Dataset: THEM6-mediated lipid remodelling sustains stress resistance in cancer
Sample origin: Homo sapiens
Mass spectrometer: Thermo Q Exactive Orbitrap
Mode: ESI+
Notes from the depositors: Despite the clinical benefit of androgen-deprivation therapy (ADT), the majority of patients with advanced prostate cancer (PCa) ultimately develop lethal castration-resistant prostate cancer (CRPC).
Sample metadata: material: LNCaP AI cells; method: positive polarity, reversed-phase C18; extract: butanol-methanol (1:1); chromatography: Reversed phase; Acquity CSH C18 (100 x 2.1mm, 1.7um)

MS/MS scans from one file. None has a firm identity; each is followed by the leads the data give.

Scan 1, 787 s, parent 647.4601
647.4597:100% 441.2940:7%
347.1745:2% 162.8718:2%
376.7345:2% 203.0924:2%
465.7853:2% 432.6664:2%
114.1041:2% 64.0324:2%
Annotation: Tentative composition C42H64O3P+.

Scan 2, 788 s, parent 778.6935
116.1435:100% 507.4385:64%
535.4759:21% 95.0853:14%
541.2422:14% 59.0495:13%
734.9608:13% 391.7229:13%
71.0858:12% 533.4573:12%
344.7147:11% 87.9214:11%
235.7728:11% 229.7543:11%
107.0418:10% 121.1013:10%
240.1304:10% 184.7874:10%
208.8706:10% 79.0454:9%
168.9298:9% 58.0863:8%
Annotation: Composition C48H92NO6+; not identified further.

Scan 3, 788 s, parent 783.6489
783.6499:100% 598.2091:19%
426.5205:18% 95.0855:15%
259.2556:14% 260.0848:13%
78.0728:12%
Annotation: Composition C48H88NaO6+; not identified further. Another ion of the same compound would help confirm this.

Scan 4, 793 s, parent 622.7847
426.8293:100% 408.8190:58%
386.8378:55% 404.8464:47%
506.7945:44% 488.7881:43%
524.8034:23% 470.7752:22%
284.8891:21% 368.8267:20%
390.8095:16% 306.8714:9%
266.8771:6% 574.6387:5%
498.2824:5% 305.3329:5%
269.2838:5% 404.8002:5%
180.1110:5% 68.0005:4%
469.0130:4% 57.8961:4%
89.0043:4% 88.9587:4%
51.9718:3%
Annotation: Reads as inorganic or metal-containing ion.

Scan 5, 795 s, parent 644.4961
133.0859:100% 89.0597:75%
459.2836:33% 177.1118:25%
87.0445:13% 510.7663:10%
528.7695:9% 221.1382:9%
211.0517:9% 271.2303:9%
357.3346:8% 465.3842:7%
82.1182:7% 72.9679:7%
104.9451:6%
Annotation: C32H70NO11+; most likely C32H66O11 as [M+NH4]+. No structure assigned. Class: Organooxygen compounds.
Candidates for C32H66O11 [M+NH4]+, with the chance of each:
- 37% CCCCCCCCCCCCOCCOCCOCCOCCOCCOCCOCCOCCOCCOCCO
- 6% CC(C)CC(C)CC(CC(C)C)OCCOCCOCCOCCOCCOCCOCCOCCOCCOCCO
- 4% CCCCCCCCCCC(C)OCCOCCOCCOCCOCCOCCOCCOCCOCCOCCO (in silico)
- 53% something else
Peak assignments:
- m/z 87.0445 C4H7O2+
- m/z 89.0597 C4H9O2+
- m/z 133.0859 C6H13O3+
- m/z 177.1118 C8H17O4+
- m/z 221.1382 C10H21O5+

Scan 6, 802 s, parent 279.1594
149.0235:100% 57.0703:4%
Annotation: C16H23O4+; most likely C16H22O4 as [M+H]+. No structure assigned. Class: Benzene and substituted derivatives.
Candidates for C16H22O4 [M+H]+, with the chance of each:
- 47% Dibutyl phthalate, CCCCOC(=O)c1ccccc1C(=O)OCCCC
- 10% Octyl hydrogen phthalate, CCCCCCCCOC(=O)c1ccccc1C(=O)O
- 7% Diisobutyl phthalate, CC(C)COC(=O)c1ccccc1C(=O)OCC(C)C
- 5% Butyl isobutyl phthalate, CCCCOC(=O)c1ccccc1C(=O)OCC(C)C
- 31% something else
Peak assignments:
- m/z 149.0235 C8H5O3+

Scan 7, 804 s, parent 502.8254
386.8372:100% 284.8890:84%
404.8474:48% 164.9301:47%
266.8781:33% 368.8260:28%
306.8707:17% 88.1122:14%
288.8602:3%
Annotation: Reads as inorganic or metal-containing ion.

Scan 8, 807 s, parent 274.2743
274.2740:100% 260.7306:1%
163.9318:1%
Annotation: Tentative composition C16H36NO2+. A better scan would help confirm this.

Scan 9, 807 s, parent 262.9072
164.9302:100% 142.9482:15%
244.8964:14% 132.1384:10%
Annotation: Reads as inorganic or metal-containing ion.

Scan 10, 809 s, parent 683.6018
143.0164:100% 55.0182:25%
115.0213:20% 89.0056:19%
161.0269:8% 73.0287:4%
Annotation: Fragments with one fitting formula: 55.0182 C3H3O+. Ranked ion formulas (unconfirmed): C42H83O4S+, score 0.31. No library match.

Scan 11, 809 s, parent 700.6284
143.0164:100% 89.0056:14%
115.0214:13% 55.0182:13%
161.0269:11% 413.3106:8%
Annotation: Tentative composition C42H86NO4S+.
Candidates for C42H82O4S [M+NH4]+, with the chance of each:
- 20% CC(C)CCCCCCCCCCCCCCCOC(=O)CCSCCC(=O)OCCCCCCCCCCCCCCCC(C)C
- 11% octadecyl 3-(3-octadecoxy-3-oxopropyl)sulfanylpropanoate, CCCCCCCCCCCCCCCCCCOC(=O)CCSCCC(=O)OCCCCCCCCCCCCCCCCCC
- 7% CCCCCCCCC(CCCCCCCC)COC(=O)CCSCCC(=O)OCC(CCCCCCCC)CCCCCCCC
- 62% something else
Peak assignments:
- m/z 55.0182 C3H3O+
- m/z 89.0056 C3H5OS+
- m/z 115.0214 C5H7OS+
- m/z 143.0164 C6H7O2S+
- m/z 161.0269 C6H9O3S+

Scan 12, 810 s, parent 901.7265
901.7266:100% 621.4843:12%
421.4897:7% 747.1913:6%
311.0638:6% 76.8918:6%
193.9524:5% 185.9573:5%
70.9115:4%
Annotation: Composition C57H98NaO6+; not identified further. Another ion of the same compound would help confirm this.

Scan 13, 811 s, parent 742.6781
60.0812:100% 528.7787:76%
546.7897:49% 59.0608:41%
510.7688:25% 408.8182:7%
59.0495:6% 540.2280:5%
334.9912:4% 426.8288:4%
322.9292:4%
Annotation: Fragments with one fitting formula: 60.0812 C3H10N+, 59.0608 C2H7N2+, 59.0495 C3H7O+. Formula: undetermined. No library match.

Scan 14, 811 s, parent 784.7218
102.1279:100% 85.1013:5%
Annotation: Fragments with one fitting formula: 102.1279 C6H16N+, 85.1013 C6H13+. Formula: undetermined. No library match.

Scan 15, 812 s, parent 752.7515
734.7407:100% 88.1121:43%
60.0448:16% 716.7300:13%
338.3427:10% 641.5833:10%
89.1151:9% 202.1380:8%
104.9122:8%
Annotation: Tentatively the lipid Cer 48:0;O3 (C48H97NO4, [M+H]+).
Peak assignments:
- m/z 60.0448 C2H6NO+
- m/z 88.1121 C5H14N+
- m/z 338.3427 C22H44NO+
- m/z 716.7300 C48H94NO2+
- m/z 734.7407 C48H96NO3+

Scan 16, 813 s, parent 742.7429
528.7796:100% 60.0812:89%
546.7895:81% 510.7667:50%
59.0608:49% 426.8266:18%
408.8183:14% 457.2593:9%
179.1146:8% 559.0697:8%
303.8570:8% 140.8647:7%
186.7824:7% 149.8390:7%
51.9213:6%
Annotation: Fragments with one fitting formula: 60.0812 C3H10N+, 59.0608 C2H7N2+. Formula: undetermined. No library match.
